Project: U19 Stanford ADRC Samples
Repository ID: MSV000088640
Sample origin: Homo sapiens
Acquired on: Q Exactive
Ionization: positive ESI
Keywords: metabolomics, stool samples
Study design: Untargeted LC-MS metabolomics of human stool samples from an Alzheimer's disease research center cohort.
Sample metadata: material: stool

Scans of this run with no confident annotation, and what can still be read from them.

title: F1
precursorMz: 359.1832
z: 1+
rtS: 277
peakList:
  53.9627: 20
  74.0967: 40
  81.0699: 39  # C6H9+
  91.8913: 48
  95.0858: 46  # C7H11+
  98.9843: 30
  105.0336: 93  # C7H5O+
  109.0647: 35  # C7H9O+
  119.1557: 27
  123.0805: 29  # C8H11O+
  125.9948: 26
  127.0753: 30  # C7H11O2+
  140.9778: 25
  149.0963: 38  # C10H13O+
  151.1708: 27
  155.1732: 27
  163.0754: 252  # C10H11O2+
  177.1004: 26
  287.1957: 35
  311.1082: 29
  359.1832: 999  # C19H28NaO5+ (precursor)
-> Ion C19H28NaO5+, likely [M+Na]+ of C19H28O5; structure open. Another ion of the same compound would help confirm this. Confidence 0.74.

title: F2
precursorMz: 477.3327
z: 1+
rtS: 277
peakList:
  59.0496: 71  # C3H7O+
  64.9778: 73
  69.0702: 132  # C5H9+
  69.9936: 50
  81.0703: 81  # C6H9+
  83.0495: 53  # C5H7O+
  83.0858: 99  # C6H11+
  89.0599: 285
  90.9766: 139
  95.0856: 85  # C7H11+
  97.1014: 78  # C7H13+
  99.0443: 81  # C5H7O2+
  102.0677: 82
  107.0858: 81  # C8H11+
  109.1012: 69  # C8H13+
  112.0582: 63
  133.0863: 89
  141.0662: 999  # C6H9N2O2+
  147.0807: 58  # C10H11O+
  175.0967: 61  # C8H15O4+
  201.1264: 61
  216.0409: 175
  221.0476: 157
  249.2202: 59
  250.0667: 69
  259.0828: 165
  371.9699: 66
  477.3323: 298  # C27H45N2O5+ (precursor)
-> Best ion formula, uncertain: C27H45N2O5+. Confidence 0.58.
Candidates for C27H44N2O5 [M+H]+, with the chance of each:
CC(C)CCCC(C)C1CCC2C3CC([N+](=O)[O-])=C4CC(O[N+](=O)[O-])CCC4(C)C3CCC12C 0.10
other 0.90

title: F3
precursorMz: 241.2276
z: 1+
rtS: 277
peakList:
  55.0548: 137  # C4H7+
  57.0704: 144  # C4H9+
  60.0448: 45  # C2H6NO+
  61.0402: 123
  69.0702: 222  # C5H9+
  71.0859: 82  # C5H11+
  73.0399: 495  # C2H5N2O+
  81.0700: 80  # C6H9+
  83.0857: 164  # C6H11+
  91.8905: 85
  93.0703: 50  # C7H9+
  95.0855: 68  # C7H11+
  97.1014: 177  # C7H13+
  99.0441: 51
  106.9510: 55
  107.0858: 62  # C8H11+
  109.1014: 59  # C8H13+
  110.1253: 44
  111.1170: 57  # C8H15+
  115.9795: 51
  121.0783: 44
  123.0806: 84  # C8H11O+
  137.0966: 72
  159.9695: 74
  198.2218: 430  # C13H28N+ (HNCO lost)
  202.7903: 55
  226.0819: 54
  241.2274: 999  # C14H29N2O+ (precursor)
-> Ion C14H29N2O+, likely [M+H]+ of C14H28N2O; structure open. Confidence 0.87.
Candidates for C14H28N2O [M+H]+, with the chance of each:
5,5-dipentyl-1,3-diazinan-2-one, CCCCCC1(CCCCC)CNC(=O)NC1 0.08
4-undecylimidazolidin-2-one, CCCCCCCCCCCC1CNC(=O)N1 0.08
other 0.84

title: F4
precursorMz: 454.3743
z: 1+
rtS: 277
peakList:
  55.0547: 77  # C4H7+
  56.0133: 47
  57.0704: 155  # C4H9+
  69.0703: 167  # C5H9+
  82.8835: 60
  83.0857: 94  # C6H11+
  87.0442: 81  # C4H7O2+
  89.0598: 999  # C4H9O2+
  94.0696: 50
  95.0856: 56  # C7H11+
  97.1013: 109  # C7H13+
  107.0856: 104  # C8H11+
  111.1170: 173  # C8H15+
  123.1168: 55  # C9H15+
  125.0969: 64  # C8H13O+
  126.1141: 60
  133.0862: 642  # C6H13O3+
  155.9180: 52
  166.1977: 61
  168.8863: 51
  177.1124: 154  # C8H17O4+
  239.1070: 57
  239.1489: 523  # C10H23O6+
  270.8440: 60
  274.1471: 65
  281.1805: 55
  281.9821: 60
  419.3350: 80
-> [M+NH4]+ of C23H48O7; a weak lead is CCCCCCCCCCCOCCOCCOCCOCCOCCOCCO or something close to it. Confidence 0.52.

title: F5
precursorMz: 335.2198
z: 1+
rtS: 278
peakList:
  55.0548: 40  # C4H7+
  60.0449: 42
  66.8973: 39
  80.9480: 80
  83.0493: 57  # C5H7O+
  90.9767: 126
  93.0700: 48  # C7H9+
  95.0857: 81  # C7H11+
  97.0651: 45  # C6H9O+
  97.1013: 137  # C7H13+
  98.1045: 49
  111.1485: 47
  113.0470: 46
  115.0391: 57  # C5H7O3+
  121.1015: 57  # C9H13+
  125.0964: 187  # C8H13O+
  126.0996: 72
  171.1018: 203  # C9H15O3+
  172.1053: 71
  189.1126: 552  # C9H17O4+
  190.1162: 121
  236.2378: 52
  317.1749: 54
  335.2195: 999  # C18H32NaO4+ (precursor)
-> Best ion formula, uncertain: C18H32NaO4+. A better scan would help confirm this. Confidence 0.70.

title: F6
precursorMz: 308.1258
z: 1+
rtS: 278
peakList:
  52.8949: 22
  55.0362: 21
  71.0494: 46  # C4H7O+
  86.0965: 63  # C5H12N+
  90.9771: 34
  91.8919: 31
  97.0646: 28  # C6H9O+
  105.0486: 24
  109.1014: 184  # C8H13+
  123.0806: 48  # C8H11O+
  125.0965: 45  # C8H13O+
  126.1279: 57
  127.1121: 171  # C8H15O+
  128.1155: 30
  134.0966: 157  # C9H12N+
  143.0500: 25  # C10H7O+
  151.1121: 44  # C10H15O+
  209.1539: 119
  217.8846: 26
  227.1645: 94
  228.2487: 25
  233.0414: 27
  273.1852: 32
  290.2103: 25
  308.1259: 999  # C17H19NNaO3+ (precursor)
-> Best ion formula, uncertain: C17H19NNaO3+. A better scan would help confirm this. Confidence 0.79.

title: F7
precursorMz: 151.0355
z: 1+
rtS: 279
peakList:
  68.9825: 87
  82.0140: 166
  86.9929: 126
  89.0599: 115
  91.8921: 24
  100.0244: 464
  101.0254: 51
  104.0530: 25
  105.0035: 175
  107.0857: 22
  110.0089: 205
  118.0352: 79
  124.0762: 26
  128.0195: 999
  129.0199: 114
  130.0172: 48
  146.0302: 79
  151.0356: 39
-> Probably not a sample metabolite as such: magnesium adduct ion, MgC5H7N2O2+. Confidence 0.79.

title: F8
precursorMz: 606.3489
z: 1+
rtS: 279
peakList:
  69.0703: 126  # C5H9+
  83.0857: 349  # C6H11+
  94.9938: 74
  97.1014: 321  # C7H13+
  107.0326: 86
  107.0860: 126  # C8H11+
  111.0806: 179  # C7H11O+
  113.0374: 75
  125.0963: 586  # C8H13O+
  139.0759: 150  # C8H11O2+
  153.0912: 145  # C9H13O2+
  157.0864: 159  # C8H13O3+
  171.1019: 182  # C9H15O3+
  175.0971: 129  # C8H15O4+
  189.1128: 215  # C9H17O4+
  213.1124: 555  # C11H17O4+
  227.1280: 999  # C12H19O4+
  228.1319: 180
  245.1385: 80  # C12H21O5+
  283.9363: 97
  355.7669: 78
  365.1960: 115
  383.2060: 265  # C20H31O7+
  397.2223: 142  # C21H33O7+
  401.2173: 451  # C20H33O8+
  415.2327: 141  # C21H35O8+
  433.4981: 79
  433.5289: 78
-> Best ion formula, uncertain: C29H52NO12+.

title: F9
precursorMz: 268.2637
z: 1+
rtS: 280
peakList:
  55.0548: 124  # C4H7+
  57.0704: 181  # C4H9+
  60.0449: 187  # C2H6NO+
  69.0702: 479  # C5H9+
  70.0735: 68
  71.0858: 132  # C5H11+
  73.0400: 216
  74.8745: 63
  81.0701: 150  # C6H9+
  83.0857: 463  # C6H11+
  85.1013: 79  # C6H13+
  90.9768: 72
  91.0502: 63
  93.0698: 65  # C7H9+
  95.0856: 148  # C7H11+
  97.1013: 301  # C7H13+
  109.1016: 101  # C8H13+
  111.1171: 273  # C8H15+
  123.0807: 73  # C8H11O+
  124.1205: 62
  132.9875: 67
  134.0195: 88
  135.1167: 90  # C10H15+
  153.0909: 86
  211.1232: 78
  226.2534: 379  # C15H32N+ (C2H2O lost)
  253.1492: 68
  268.2636: 999  # C17H34NO+ (precursor)
-> The ion is C17H34NO+. A better scan would help confirm this. Confidence 0.98.
Candidates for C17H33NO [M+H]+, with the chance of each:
N-[(E)-pentadec-2-enyl]acetamide, CCCCCCCCCCCCC=CCNC(C)=O 0.11
other 0.89

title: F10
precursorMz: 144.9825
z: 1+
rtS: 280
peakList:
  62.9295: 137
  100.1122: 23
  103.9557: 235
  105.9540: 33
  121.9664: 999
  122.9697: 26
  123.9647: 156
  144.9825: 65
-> Likely inorganic or metal-containing ion. Confidence 0.80.

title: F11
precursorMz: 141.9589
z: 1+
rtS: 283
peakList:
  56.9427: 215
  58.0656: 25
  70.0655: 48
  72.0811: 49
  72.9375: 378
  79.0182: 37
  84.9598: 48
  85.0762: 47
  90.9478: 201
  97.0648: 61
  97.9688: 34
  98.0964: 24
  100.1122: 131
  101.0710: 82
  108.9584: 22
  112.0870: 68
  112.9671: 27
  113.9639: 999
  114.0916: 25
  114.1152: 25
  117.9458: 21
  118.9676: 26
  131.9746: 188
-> Likely inorganic or metal-containing ion. Confidence 0.80.

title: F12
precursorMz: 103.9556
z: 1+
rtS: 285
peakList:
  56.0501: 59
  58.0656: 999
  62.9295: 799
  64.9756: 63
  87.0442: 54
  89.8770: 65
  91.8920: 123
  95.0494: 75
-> No annotation.

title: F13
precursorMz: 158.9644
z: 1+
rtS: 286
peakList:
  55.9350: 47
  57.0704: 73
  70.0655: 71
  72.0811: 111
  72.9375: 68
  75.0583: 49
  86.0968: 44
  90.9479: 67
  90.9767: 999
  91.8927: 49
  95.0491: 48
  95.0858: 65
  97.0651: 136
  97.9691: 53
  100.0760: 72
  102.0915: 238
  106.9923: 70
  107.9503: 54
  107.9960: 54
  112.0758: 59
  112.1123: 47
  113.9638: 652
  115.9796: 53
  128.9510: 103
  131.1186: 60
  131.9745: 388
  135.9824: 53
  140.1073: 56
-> Likely inorganic or metal-containing ion. A better scan would help confirm this. Confidence 0.78.

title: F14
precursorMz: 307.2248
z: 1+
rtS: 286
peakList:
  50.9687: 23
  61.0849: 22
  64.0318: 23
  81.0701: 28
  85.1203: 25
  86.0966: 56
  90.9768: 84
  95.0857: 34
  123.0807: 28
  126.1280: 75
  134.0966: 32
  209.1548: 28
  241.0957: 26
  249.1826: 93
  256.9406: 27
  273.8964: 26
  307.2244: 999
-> Fragments with one fitting formula: 126.1280 C8H16N+, 95.0857 C7H11+, 86.0966 C5H12N+, 81.0701 C6H9+.

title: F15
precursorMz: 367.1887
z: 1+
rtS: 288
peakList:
  53.0835: 46
  79.0705: 58
  84.0446: 47
  89.0600: 49  # C4H9O2+
  90.9767: 248
  115.0070: 56
  131.9554: 53
  152.9951: 257  # C3H6O5P+
  162.9792: 89  # C4H4O5P+
  163.0762: 53  # C10H11O2+
  164.1126: 44
  180.9898: 999  # C4H6O6P+
  224.7863: 51
  237.0534: 50  # C8H14O6P+
  309.7787: 59
  344.2729: 59
-> Ion C16H32O7P+, likely [M+H]+ of C16H31O7P; structure open. Class: Organic phosphonic acids and derivatives. A better scan would help confirm this. Confidence 0.88.
